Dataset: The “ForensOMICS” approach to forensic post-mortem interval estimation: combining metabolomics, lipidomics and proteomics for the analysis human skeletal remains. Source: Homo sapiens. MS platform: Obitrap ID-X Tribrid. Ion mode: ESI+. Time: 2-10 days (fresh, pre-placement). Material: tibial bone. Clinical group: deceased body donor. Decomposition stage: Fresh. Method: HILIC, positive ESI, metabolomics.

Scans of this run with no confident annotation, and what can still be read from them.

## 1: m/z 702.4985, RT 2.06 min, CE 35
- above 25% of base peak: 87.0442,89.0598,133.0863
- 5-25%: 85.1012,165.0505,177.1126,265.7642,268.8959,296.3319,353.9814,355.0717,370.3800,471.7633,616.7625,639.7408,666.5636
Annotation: C34H72NO13+; most likely C34H68O13 as [M+NH4]+. No structure assigned. Confidence 0.76.
Structure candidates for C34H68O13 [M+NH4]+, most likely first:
  CCCCCCCCCCOCCOCCOCCOCCOCCOCCOCCOCCOCCOCCOCCC(=O)OC (0.09)
  CCCCCCCCCCOCCOCCOCCOCCOCCOCCOCCOCCOCCOCCOCCOC(C)=O (0.07)
  CCCCCCCCCCCC(=O)OCCOCCOCCOCCOCCOCCOCCOCCOCCOCCOCCO (0.06)
  something else (0.78)
Peak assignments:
  89.0598: C4H9O2+
  87.0442: C4H7O2+
  85.1012: C6H13+

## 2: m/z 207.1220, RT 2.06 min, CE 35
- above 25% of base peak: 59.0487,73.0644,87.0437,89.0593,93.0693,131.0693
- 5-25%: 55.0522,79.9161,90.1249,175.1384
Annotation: C9H19O5+; most likely C9H18O5 as [M+H]+. No structure assigned. Confidence 0.90.
Structure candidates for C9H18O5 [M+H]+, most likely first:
  methyl 3-[2-(2-methoxyethoxy)ethoxy]propanoate, COCCOCCOCCC(=O)OC (0.06)
  2-[2-[2-(2-methoxyethoxy)ethoxy]ethoxy]acetaldehyde, COCCOCCOCCOCC=O (0.04)
  something else (0.90)
Peak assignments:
  131.0693: C6H11O3+ (loss of C3H8O2)
  93.0693: C7H9+ (loss of C2H10O5)
  89.0593: C4H9O2+ (loss of C5H10O3)
  87.0437: C4H7O2+ (loss of C5H12O3)
  73.0644: C4H9O+ (loss of C5H10O4)
  59.0487: C3H7O+ (loss of C6H12O4)

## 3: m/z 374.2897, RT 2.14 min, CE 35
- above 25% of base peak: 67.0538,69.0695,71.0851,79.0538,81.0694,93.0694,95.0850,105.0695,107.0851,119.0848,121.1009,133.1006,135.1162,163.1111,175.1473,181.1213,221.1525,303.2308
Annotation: Best ion formula, uncertain: C20H40NO5+. Confidence 0.62.
Peak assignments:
  303.2308: C20H31O2+ (loss of H9NO3)
  181.1213: C11H17O2+ (loss of C9H23NO3)
  175.1473: C13H19+ (loss of C7H21NO5)
  163.1111: C11H15O+
  135.1162: C10H15+
  133.1006: C10H13+
  121.1009: C9H13+
  119.0848: C9H11+
  107.0851: C8H11+
  105.0695: C8H9+
  95.0850: C7H11+
  93.0694: C7H9+
  81.0694: C6H9+
  79.0538: C6H7+
  71.0851: C5H11+
  69.0695: C5H9+
  67.0538: C5H7+

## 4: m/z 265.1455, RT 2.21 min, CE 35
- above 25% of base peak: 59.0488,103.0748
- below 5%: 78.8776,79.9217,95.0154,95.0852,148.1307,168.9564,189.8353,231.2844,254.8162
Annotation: Candidate ion formulas, none certain: C12H25O4S+ (score 0.47, explains 62%).

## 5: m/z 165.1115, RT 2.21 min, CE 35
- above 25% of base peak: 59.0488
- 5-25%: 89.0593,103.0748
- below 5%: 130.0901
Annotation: Likely Triethylene glycol monomethyl ether, COCCOCCOCCO (C7H16O4, [M+H]+). Class: Organooxygen compounds. Confidence 0.74.
Structure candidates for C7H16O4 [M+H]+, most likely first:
  Triethylene glycol monomethyl ether, COCCOCCOCCO (0.74)
  something else (0.26)
Peak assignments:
  103.0748: C5H11O2+ from *CCOCCOC
  89.0593: C4H9O2+ (loss of C3H8O2)
  59.0488: C3H7O+ (loss of C4H10O3)

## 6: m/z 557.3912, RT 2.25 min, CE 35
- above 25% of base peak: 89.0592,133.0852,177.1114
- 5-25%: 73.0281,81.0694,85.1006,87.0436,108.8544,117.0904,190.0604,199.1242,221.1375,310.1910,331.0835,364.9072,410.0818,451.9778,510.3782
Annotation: Unassigned.

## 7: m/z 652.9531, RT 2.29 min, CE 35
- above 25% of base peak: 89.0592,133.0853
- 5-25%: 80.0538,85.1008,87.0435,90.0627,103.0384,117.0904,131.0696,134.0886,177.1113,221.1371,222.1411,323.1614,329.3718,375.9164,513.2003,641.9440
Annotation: Not annotated.

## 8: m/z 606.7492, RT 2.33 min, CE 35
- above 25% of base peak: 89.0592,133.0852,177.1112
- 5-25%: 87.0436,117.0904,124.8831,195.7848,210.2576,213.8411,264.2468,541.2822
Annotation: No confident match or formula. The spectrum may be mixed.
